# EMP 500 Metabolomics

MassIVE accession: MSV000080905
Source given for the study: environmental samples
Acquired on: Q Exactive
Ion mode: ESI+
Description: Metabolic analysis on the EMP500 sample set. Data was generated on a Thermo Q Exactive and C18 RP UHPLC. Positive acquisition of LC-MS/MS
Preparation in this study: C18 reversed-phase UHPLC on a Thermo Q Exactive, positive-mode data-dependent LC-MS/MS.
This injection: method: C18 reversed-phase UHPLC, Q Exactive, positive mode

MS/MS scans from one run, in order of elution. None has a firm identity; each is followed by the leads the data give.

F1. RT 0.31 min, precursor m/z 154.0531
154.0532	999	C4H12NO3S+ precursor
149.0081	27
148.0271	40
135.0363	33
131.0192	53
130.0166	267
120.0324	48
112.0060	29	CH6NO3S+ loss of C3H6
110.0838	18
109.0760	23
107.0008	71
102.0219	153
100.0243	36
88.9902	35
84.0114	33
72.0810	156	C4H10N+ loss of H2O3S
70.9799	18
58.0655	457	C3H8N+ loss of CH4O3S
Result: Tentative composition C4H12NO3S+. The call may need more than this one scan.
Candidates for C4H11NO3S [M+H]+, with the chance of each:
- 2-(Dimethylamino)ethanesulfonic acid, CN(C)CCS(=O)(=O)O: 0.52
- not listed: 0.48

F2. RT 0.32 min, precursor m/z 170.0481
170.0481	999	C4H12NO4S+ precursor
153.0454	195
152.0377	59	C4H10NO3S+ loss of H2O
149.0084	15
148.0269	14
147.0324	23
146.0297	68
130.0166	46
129.0203	76
128.0192	243
118.0350	35
110.0086	25
105.0032	19
101.0250	13
100.0243	54
86.9927	13
62.0604	22	C2H8NO+ loss of C2H4O3S
58.0656	349	C3H8N+ loss of CH4O4S
Result: Ion C4H12NO4S+, likely [M+H]+ of C4H11NO4S; structure open. Class: Organic sulfonic acids and derivatives.
Candidates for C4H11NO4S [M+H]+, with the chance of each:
- C[N+](C)([O-])CCS(=O)(=O)O (in silico): 0.19
- not listed: 0.81

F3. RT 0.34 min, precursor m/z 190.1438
190.1437	999	C9H20NO3+ precursor
173.0296	13
144.1383	149	C8H18NO+ loss of CH2O2
131.0339	75
130.0499	25
105.0033	18
103.0390	11
86.9928	14
85.0649	107	C5H9O+ loss of C4H11NO2
85.0285	141	C4H5O2+ loss of C5H15NO
72.0810	16	C4H10N+ loss of C5H10O3
67.0546	11
60.0812	330	C3H10N+ loss of C6H10O3
59.0733	13
58.0654	17	C3H8N+ loss of C6H12O3
Result: Ion C9H20NO3+, likely [M+H]+ of C9H19NO3; structure open.

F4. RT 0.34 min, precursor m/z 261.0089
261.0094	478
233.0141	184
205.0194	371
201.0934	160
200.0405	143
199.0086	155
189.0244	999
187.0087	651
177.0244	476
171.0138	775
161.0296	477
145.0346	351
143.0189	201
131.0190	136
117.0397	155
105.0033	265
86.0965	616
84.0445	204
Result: Losses from the precursor: CO to 233.0141, C2H2O3 to 187.0087.

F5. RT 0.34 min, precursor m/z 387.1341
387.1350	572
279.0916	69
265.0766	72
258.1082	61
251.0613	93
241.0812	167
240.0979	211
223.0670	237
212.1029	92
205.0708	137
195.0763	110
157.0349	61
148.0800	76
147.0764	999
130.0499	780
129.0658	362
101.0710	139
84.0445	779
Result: Small ions: 147.0764 C5H11N2O3+, 130.0499 C5H8NO3+, 129.0658 C5H9N2O2+, 101.0710 C4H9N2O+, 84.0445 C4H6NO+. Often a marker: 84.0445 (glutamate or glutamine fragment); isomers are possible.

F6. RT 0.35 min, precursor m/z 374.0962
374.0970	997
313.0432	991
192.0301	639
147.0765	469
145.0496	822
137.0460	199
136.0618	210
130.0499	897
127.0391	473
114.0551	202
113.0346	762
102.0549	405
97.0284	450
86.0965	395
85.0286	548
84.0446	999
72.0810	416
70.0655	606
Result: Small ions: 147.0765 C5H11N2O3+, 130.0499 C5H8NO3+, 127.0391 C6H7O3+, 114.0551 C5H8NO2+, 113.0346 C4H5N2O2+, 102.0549 C4H8NO2+, 86.0965 C5H12N+, 85.0286 C4H5O2+, 84.0446 C4H6NO+, 72.0810 C4H10N+, 70.0655 C4H8N+. Often a marker: 86.0965 (leucine or isoleucine immonium), 84.0446 (glutamate or glutamine fragment), 70.0655 (proline immonium); isomers are possible.

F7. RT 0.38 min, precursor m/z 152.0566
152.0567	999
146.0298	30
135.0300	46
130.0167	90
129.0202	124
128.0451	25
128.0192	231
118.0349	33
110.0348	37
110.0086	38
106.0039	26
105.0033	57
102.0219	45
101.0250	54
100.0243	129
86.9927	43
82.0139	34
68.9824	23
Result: The ion is C5H6N5O+.

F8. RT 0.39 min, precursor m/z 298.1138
152.0567	999	C5H6N5O+ loss of C6H10O4
137.0458	367	C5H5N4O+ loss of C6H11NO4
136.0618	247	C5H6N5+ loss of C6H10O5
71.0130	82	C3H3O2+
Result: Tentative composition C11H16N5O5+.

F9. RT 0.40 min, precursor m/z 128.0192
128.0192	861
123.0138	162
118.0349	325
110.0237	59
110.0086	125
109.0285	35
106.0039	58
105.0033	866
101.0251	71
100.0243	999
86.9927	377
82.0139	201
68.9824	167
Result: Likely magnesium adduct ion: MgC3H6NO3+.

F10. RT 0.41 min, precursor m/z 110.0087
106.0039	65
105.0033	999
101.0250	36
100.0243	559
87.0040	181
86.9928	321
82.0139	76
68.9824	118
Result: Likely magnesium adduct ion: MgC3H4NO2+.

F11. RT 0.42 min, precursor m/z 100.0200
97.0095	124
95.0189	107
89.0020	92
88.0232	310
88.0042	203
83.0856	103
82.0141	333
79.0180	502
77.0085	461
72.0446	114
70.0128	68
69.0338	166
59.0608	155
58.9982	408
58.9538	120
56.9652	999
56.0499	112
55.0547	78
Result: Not annotated.

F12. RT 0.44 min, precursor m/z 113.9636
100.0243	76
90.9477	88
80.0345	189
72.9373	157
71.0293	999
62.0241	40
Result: Likely iron adduct ion: FeC2H4NO+. A better scan would help confirm this.

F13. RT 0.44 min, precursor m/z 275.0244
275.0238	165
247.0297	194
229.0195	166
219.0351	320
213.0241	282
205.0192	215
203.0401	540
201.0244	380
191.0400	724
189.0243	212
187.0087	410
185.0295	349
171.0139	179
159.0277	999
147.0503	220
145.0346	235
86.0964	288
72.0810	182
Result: Losses from the precursor: CO to 247.0297, CH2O2 to 229.0195, C2H2O3 to 201.0244, C3H2O3 to 189.0243. Small ions: 72.0810 C4H10N+.

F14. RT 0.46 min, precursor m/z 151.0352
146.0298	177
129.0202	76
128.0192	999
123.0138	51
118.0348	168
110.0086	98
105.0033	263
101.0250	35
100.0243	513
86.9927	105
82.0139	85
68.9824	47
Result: Likely magnesium adduct ion: MgC5H7N2O2+.

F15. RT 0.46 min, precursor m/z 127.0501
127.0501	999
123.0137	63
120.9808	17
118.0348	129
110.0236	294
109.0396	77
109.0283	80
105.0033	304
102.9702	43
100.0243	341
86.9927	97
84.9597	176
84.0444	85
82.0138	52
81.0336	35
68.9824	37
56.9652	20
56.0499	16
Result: [M+H]+ of C5H6N2O2, probably Thymine, Cc1cnc(O)nc1O.

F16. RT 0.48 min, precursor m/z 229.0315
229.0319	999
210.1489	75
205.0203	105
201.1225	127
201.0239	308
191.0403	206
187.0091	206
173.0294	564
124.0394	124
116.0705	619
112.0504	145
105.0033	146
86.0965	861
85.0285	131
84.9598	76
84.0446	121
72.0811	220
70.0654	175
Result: Small ions: 124.0394 C6H6NO2+, 85.0285 C4H5O2+.

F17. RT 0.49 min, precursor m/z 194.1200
194.1175	999	C11H16NO2+ precursor
177.1023	36
149.0712	34
149.0079	26
135.0440	502	C8H7O2+ loss of C3H9N
133.0859	28
130.0166	30
118.0347	26
117.0546	43
103.0390	35
100.0243	69
99.0442	28	C5H7O2+ loss of C6H9N
91.0542	81	C7H7+ loss of C4H9NO2
89.0597	114
87.0441	49	C4H7O2+ loss of C7H9N
85.0285	96	C4H5O2+ loss of C7H11N
69.0338	45	C4H5O+ loss of C7H11NO
58.0655	216	C3H8N+ loss of C8H8O2
Result: Ion C11H16NO2+, likely [M+H]+ of C11H15NO2; structure open.
Candidates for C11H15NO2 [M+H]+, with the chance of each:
- Butyl 4-aminobenzoate, CCCCOC(=O)c1ccc(N)cc1: 0.20
- pentyl pyridine-4-carboxylate, CCCCCOC(=O)c1ccncc1: 0.04
- not listed: 0.76

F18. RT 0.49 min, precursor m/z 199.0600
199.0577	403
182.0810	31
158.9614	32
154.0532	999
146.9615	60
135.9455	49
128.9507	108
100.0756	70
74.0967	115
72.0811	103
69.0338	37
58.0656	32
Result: The ion is C9H11O5+. A better scan would help confirm this. Much of the strong signal is not assigned to this ion.

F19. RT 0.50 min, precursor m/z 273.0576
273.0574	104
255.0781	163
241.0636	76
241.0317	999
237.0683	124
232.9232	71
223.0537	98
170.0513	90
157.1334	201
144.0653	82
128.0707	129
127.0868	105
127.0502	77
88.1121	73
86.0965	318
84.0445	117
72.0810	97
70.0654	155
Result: Losses from the precursor: CH4O to 241.0317. Small ions: 127.0502 C5H7N2O2+, 84.0445 C4H6NO+, 72.0810 C4H10N+, 70.0654 C4H8N+. Often a marker: 70.0654 (proline immonium); isomers are possible.

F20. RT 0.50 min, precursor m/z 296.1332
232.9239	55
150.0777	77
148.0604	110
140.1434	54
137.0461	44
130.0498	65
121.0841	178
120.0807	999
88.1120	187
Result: Small ions: 140.1434 C9H18N+, 130.0498 C5H8NO3+, 120.0807 C8H10N+, 88.1120 C5H14N+. Often a marker: 120.0807 (phenylalanine immonium); isomers are possible. Candidate ion formulas, none certain: C11H22NO8+, score 0.37.

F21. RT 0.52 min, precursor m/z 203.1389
203.1379	51	C9H19N2O3+ precursor
197.9914	319
179.9808	303
158.1174	121	C8H16NO2+ loss of CH3NO
157.1335	224	C8H17N2O+ loss of CH2O2
153.0187	54
144.0653	94	C6H10NO3+ loss of C3H9N
143.9989	58
143.0339	658
132.1018	788	C6H14NO2+ loss of C3H5NO
118.0349	123
111.0442	52	C6H7O2+ loss of C3H12N2O
100.0243	396
86.0965	999	C5H12N+ loss of C4H7NO3
84.9597	77
82.0138	62
72.0810	216	C4H10N+ loss of C5H9NO3
56.9652	58
Result: Ion C9H19N2O3+, likely [M+H]+ of C9H18N2O3; structure open. Class: Carboxylic acids and derivatives.
Candidates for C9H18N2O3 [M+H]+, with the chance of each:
- Ala-Ile, CCC(C)C(NC(=O)C(C)N)C(=O)O: 0.22
- Ala-Leu, CC(C)CC(NC(=O)C(C)N)C(=O)O: 0.14
- not listed: 0.64

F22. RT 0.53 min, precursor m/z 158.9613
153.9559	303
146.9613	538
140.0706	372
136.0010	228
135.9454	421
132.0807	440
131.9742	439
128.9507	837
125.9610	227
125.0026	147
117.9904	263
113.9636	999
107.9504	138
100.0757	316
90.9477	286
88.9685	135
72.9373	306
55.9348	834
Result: Reads as inorganic or metal-containing ion.

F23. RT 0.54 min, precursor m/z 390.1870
259.0927	94	C10H15N2O6+ loss of C6H13NO2
243.1339	225	C11H19N2O4+ loss of C5H9NO4
225.1230	64	C11H17N2O3+ loss of C5H11NO5
215.1390	538	C10H19N2O3+ loss of C6H9NO5
197.1283	325	C10H17N2O2+ loss of C6H11NO6
157.1337	90	C8H17N2O+
149.0233	250	C8H5O3+
148.0604	589	C5H10NO4+
141.0659	65	C6H9N2O2+
130.0498	198	C5H8NO3+
129.1025	46	C6H13N2O+
129.0660	79	C5H9N2O2+
102.0550	276	C4H8NO2+
86.0965	999	C5H12N+
84.0445	259	C4H6NO+
72.0810	173	C4H10N+
71.0859	55	C5H11+
Result: Tentatively Leu-Glu-Glu, CC(C)CC(N)C(=O)NC(CCC(=O)O)C(=O)NC(CCC(=O)O)C(=O)O or a related isomer (C16H27N3O8, [M+H]+). Class: Polypeptides.
Candidates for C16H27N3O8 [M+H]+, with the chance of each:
- Leu-Glu-Glu, CC(C)CC(N)C(=O)NC(CCC(=O)O)C(=O)NC(CCC(=O)O)C(=O)O: 0.40
- Ile-Glu-Glu, CCC(C)C(N)C(=O)NC(CCC(=O)O)C(=O)NC(CCC(=O)O)C(=O)O: 0.06
- not listed: 0.54

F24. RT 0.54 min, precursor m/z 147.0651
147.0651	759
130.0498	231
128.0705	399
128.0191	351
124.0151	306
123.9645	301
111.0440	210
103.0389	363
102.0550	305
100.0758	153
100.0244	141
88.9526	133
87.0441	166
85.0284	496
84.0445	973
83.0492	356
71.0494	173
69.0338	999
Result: The ion is C6H11O4+.

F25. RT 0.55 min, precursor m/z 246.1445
229.1184	391	C10H17N2O4+ loss of NH3
212.0918	999
201.1234	507	C9H17N2O3+ loss of CH3NO
200.1392	268	C9H18N3O2+ loss of CH2O2
200.0918	216	C9H14NO4+ loss of CH6N2
187.1077	696	C8H15N2O3+ loss of C2H5NO
183.1126	134	C9H15N2O2+ loss of CH5NO2
166.0862	999	C9H12NO2+ loss of CH8N2O2
141.1021	803	C7H13N2O+ loss of C3H7NO3
132.1019	559	C6H14NO2+ loss of C4H6N2O2
118.0861	135	C5H12NO2+ loss of C5H8N2O2
110.0239	200	C5H4NO2+ loss of C5H16N2O2
102.0546	159	C4H8NO2+ loss of C6H12N2O2
88.0393	256	C3H6NO2+ loss of C7H14N2O2
87.0553	518	C3H7N2O+ loss of C7H13NO3
86.0965	921	C5H12N+ loss of C5H8N2O4
72.0810	531	C4H10N+ loss of C6H10N2O4
69.0702	283	C5H9+ loss of C5H11N3O4
Result: Ion C10H20N3O4+, likely [M+H]+ of C10H19N3O4; structure open. Class: Carboxylic acids and derivatives.
Candidates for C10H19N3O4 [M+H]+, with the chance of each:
- Asparaginyl-Isoleucine, CCC(C)C(NC(=O)C(N)CC(N)=O)C(=O)O: 0.18
- Asn-Leu, CC(C)CC(NC(=O)C(N)CC(N)=O)C(=O)O: 0.04
- not listed: 0.78
